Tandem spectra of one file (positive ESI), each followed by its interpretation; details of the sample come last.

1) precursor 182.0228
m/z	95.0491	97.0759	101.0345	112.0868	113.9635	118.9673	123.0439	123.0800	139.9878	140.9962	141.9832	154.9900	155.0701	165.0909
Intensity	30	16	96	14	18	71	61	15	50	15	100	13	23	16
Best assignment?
Small ions: 101.0345 C3H5N2O2+. No formula scored well. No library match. Retention time: 11.6 min.

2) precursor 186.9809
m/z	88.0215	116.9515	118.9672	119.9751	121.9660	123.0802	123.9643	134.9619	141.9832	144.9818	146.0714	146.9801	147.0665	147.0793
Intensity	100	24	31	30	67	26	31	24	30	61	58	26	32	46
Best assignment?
Reads as metal adduct ion. Retention time: 11.6 min.

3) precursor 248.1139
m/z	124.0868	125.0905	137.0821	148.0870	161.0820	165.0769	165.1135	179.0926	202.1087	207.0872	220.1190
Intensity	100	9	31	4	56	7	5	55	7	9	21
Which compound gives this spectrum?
Ion formula probably C11H14N5O2+. Retention time: 11.7 min.
Peak formulas, by exact mass: 220.1190 C10H14N5O+ (loss of CO); 207.0872 C9H11N4O2+ (loss of C2H3N); 202.1087 C10H12N5+ (loss of CH2O2); 179.0926 C8H11N4O+ (loss of C3H3NO); 165.1135 C8H13N4+ (loss of C3HNO2); 165.0769 C7H9N4O+ (loss of C4H5NO); 161.0820 C8H9N4+ (loss of C3H5NO2); 148.0870 C8H10N3+; 137.0821 C6H9N4+; 124.0868 C6H10N3+

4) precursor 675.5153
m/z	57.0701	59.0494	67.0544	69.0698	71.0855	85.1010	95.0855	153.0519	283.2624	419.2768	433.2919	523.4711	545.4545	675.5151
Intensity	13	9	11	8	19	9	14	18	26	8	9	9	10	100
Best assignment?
Ion formula probably C39H72NaO7+. Retention time: 11.7 min.
Peak formulas, by exact mass: 675.5151 precursor; 523.4711 C33H63O4+; 433.2919 C24H42NaO5+; 419.2768 C23H40NaO5+; 283.2624 C18H35O2+; 153.0519 C6H10NaO3+; 95.0855 C7H11+; 85.1010 C6H13+; 71.0855 C5H11+; 69.0698 C5H9+; 67.0544 C5H7+; 59.0494 C3H7O+; 57.0701 C4H9+

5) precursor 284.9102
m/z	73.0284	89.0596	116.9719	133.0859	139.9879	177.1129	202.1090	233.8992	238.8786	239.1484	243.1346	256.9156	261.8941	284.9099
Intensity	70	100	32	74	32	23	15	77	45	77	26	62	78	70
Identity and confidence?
Reads as inorganic or metal-containing ion. Retention time: 11.7 min.

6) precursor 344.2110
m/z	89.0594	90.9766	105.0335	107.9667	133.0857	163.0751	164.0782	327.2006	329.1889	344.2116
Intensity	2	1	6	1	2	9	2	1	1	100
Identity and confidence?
Small ions: 89.0594 C4H9O2+. Often a marker: 89.0594 (polyethylene glycol unit); isomers are possible. No formula scored well. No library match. Retention time: 11.7 min.

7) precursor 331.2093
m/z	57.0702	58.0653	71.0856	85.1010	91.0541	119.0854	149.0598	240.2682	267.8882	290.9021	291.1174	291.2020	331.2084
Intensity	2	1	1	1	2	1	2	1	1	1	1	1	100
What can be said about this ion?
Small ions: 119.0854 C9H11+, 91.0541 C7H7+, 85.1010 C6H13+, 71.0856 C5H11+, 58.0653 C3H8N+, 57.0702 C4H9+. Often a marker: 91.0541 (benzyl or tropylium); isomers are possible. No formula scored well. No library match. Retention time: 11.7 min.

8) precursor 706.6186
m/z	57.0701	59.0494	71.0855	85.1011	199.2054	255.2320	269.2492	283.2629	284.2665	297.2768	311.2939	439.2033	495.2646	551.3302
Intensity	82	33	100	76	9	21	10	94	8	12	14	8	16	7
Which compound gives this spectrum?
[M+NH4]+ of C40H80O8; a weak lead is CCCCCCCCCCCCCCCC(=O)OCCOCCOCCOCCOCCOCCOCCCCCCCCCCCC or something close to it. A better scan would help confirm this. Retention time: 11.8 min.
Peak formulas, by exact mass: 311.2939 C20H39O2+; 283.2629 C18H35O2+; 255.2320 C16H31O2+; 199.2054 C13H27O+; 85.1011 C6H13+; 71.0855 C5H11+; 59.0494 C3H7O+; 57.0701 C4H9+
Chance of each structure for C40H80O8 [M+NH4]+: CCCCCCCCCCCCCCCC(=O)OCCOCCOCCOCCOCCOCCOCCCCCCCCCCCC 0.60; not listed 0.40

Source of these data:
Source given for the study: built environment
Mass spectrometer: Q Exactive
Preparation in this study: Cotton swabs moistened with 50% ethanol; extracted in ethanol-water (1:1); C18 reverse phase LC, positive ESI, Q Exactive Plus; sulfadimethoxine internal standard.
Surface location: water_fountain
Method: C18 positive ESI Q Exactive Plus
Extract: 50% ethanol
Material: metal surface swab
Setting: office building
Title: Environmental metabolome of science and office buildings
